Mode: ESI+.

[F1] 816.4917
52.0270 | 46; 86.0964 | 389 C5H12N+; 102.1277 | 75 C6H16N+; 122.1044 | 55; 122.8954 | 55; 162.9552 | 738 C2H5KO4P+; 184.0728 | 999; 502.3702 | 74; 574.3649 | 69; 724.0386 | 74; 757.4169 | 82 C41H67KO8P+ loss of C3H9N
ID: Probably PC 36:6, C44H76NO8P, as [M+K]+. This ion alone may not settle the call. tR 810 s. Collision energy 27.5.

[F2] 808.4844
86.0963 | 47 C5H12N+; 120.9663 | 69; 164.0077 | 83 C2H8NNaO4P+; 184.0731 | 999; 185.0768 | 163; 186.0778 | 96; 667.4709 | 118
ID: Tentative composition C45H72NNaO8P+. This ion alone may not settle the call. tR 821 s. Collision energy 27.5.

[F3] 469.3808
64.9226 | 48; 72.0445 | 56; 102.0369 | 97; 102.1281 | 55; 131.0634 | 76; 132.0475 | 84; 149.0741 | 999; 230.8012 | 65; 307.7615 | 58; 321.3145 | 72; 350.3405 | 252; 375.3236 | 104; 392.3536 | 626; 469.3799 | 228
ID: Tentative formulas, best first: C27H53N2O2S+ (79% of fragment height). By mass alone: 102.1281 C6H16N+, 72.0445 C3H6NO+. tR 793 s. Collision energy 27.5.

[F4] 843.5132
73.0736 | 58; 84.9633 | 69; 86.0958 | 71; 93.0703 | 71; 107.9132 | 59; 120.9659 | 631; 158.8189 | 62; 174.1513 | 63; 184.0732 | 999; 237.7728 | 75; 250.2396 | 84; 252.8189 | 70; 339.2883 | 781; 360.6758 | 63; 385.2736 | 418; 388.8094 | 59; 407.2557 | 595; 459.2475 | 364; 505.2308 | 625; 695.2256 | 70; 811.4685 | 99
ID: By mass alone: 93.0703 C7H9+, 86.0958 C5H12N+. tR 781 s. Collision energy 27.5.

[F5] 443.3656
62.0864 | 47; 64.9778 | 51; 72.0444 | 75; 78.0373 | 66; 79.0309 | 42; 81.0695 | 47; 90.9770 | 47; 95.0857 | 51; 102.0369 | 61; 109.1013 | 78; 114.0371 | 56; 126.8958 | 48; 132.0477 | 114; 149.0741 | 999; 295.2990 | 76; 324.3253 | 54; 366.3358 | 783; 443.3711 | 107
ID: Tentative formulas, best first: C25H51N2O2S+ (75% of fragment height). By mass alone: 109.1013 C8H13+, 95.0857 C7H11+, 72.0444 C3H6NO+. tR 794 s. Collision energy 27.5.

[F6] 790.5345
68.0835 | 48; 81.0700 | 71 C6H9+; 139.9011 | 65; 184.0731 | 999; 527.0182 | 64; 724.6374 | 76
ID: Tentative composition C45H77NO8P+. tR 816 s. Collision energy 27.5.

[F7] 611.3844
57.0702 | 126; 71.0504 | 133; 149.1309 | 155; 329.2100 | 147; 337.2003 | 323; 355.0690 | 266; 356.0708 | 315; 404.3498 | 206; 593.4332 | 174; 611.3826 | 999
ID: Tentative composition C31H60KN2O5S+. This ion alone may not settle the call. tR 798 s. Collision energy 27.5.

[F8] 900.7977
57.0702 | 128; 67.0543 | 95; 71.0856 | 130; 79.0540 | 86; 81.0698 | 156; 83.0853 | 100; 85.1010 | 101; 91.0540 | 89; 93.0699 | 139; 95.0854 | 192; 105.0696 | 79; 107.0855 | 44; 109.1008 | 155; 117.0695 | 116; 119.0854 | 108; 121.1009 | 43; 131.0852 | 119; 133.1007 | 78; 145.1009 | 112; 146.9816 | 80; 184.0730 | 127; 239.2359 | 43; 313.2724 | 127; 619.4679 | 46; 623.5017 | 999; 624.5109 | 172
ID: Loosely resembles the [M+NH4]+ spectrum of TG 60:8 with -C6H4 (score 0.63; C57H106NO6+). By mass alone: 145.1009 C11H13+, 133.1007 C10H13+, 131.0852 C10H11+, 119.0854 C9H11+, 117.0695 C9H9+, 109.1008 C8H13+, 105.0696 C8H9+, 95.0854 C7H11+, 93.0699 C7H9+, 91.0540 C7H7+, 85.1010 C6H13+, 83.0853 C6H11+, 81.0698 C6H9+, 79.0540 C6H7+, 71.0856 C5H11+, 67.0543 C5H7+, 57.0702 C4H9+. The spectrum may be mixed. tR 820 s. Collision energy 27.5.

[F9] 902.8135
67.0544 | 192 C5H7+; 69.0700 | 152 C5H9+; 79.0543 | 111 C6H7+; 81.0697 | 325 C6H9+; 83.0858 | 80 C6H11+; 91.0540 | 124 C7H7+; 93.0699 | 96 C7H9+; 95.0853 | 334 C7H11+; 97.1007 | 79 C7H13+; 105.0698 | 144 C8H9+; 107.0857 | 97 C8H11+; 109.1011 | 119 C8H13+; 117.0546 | 963 C5H9O3+; 119.0853 | 147 C9H11+; 121.1011 | 157 C9H13+; 123.1168 | 79 C9H15+; 131.0858 | 139 C10H11+; 133.1015 | 78 C10H13+; 135.1166 | 132 C10H15+; 145.1005 | 77 C11H13+; 146.9821 | 112; 203.1787 | 154 C15H23+; 335.9861 | 80; 403.2834 | 316 C25H39O4+; 603.5317 | 425 C39H71O4+; 619.4658 | 106; 625.5142 | 999; 626.5162 | 108
ID: Tentative composition C57H108NO6+. Class: Glycerolipids. The spectrum may be mixed. tR 820 s. Collision energy 27.5.

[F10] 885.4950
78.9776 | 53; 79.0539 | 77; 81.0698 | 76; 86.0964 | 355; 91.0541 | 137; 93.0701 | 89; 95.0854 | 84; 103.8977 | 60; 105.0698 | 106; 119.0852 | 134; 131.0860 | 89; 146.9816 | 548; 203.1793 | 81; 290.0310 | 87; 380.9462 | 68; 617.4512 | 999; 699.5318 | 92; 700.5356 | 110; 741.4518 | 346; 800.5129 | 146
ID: By mass alone: 131.0860 C10H11+, 119.0852 C9H11+, 105.0698 C8H9+, 95.0854 C7H11+, 93.0701 C7H9+, 91.0541 C7H7+, 86.0964 C5H12N+, 81.0698 C6H9+, 79.0539 C6H7+. tR 811 s. Collision energy 27.5.

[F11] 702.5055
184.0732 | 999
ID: Ion C38H73NO8P+, likely [M+H]+ of C38H72NO8P; structure open. Class: Glycerophospholipids. tR 793 s. Collision energy 27.5.

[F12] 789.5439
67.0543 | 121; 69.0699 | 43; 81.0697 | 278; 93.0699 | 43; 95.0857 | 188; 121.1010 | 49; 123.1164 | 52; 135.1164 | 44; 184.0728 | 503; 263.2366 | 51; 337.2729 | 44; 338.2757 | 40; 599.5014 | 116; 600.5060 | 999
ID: Tentative composition C42H79NO10P+. Class: Glycerophospholipids. What was isolated is the M+1 isotope of that ion. tR 822 s. Collision energy 27.5.

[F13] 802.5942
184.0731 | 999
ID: Probably PC 36:2;O, C44H84NO9P, as [M+H]+. tR 776 s. Collision energy 27.5.

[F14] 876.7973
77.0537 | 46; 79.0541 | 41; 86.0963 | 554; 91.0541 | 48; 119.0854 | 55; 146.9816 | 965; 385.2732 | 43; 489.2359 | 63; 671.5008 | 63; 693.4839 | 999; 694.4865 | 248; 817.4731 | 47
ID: By mass alone: 119.0854 C9H11+, 86.0963 C5H12N+. The spectrum may be mixed. tR 817 s. Collision energy 27.5.

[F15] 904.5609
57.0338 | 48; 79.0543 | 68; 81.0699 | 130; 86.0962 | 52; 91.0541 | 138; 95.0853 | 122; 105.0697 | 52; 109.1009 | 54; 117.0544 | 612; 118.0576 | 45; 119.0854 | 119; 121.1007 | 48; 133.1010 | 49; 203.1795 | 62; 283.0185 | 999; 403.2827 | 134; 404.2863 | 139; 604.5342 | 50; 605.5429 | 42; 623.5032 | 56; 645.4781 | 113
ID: By mass alone: 119.0854 C9H11+, 117.0544 C5H9O3+, 109.1009 C8H13+, 105.0697 C8H9+, 95.0853 C7H11+, 91.0541 C7H7+, 86.0962 C5H12N+, 81.0699 C6H9+, 79.0543 C6H7+. tR 823 s. Collision energy 27.5.

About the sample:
Acquired on: Thermo Q Exactive Orbitrap
Method: positive mode
Run type: pooled QC
Sample: sample source: Heart; treatment: High Fat Diet; chromatography: Reversed phase; Imtakt Cadenza CD-C18 (150 x 2.1mm, 3um); material: Heart
Data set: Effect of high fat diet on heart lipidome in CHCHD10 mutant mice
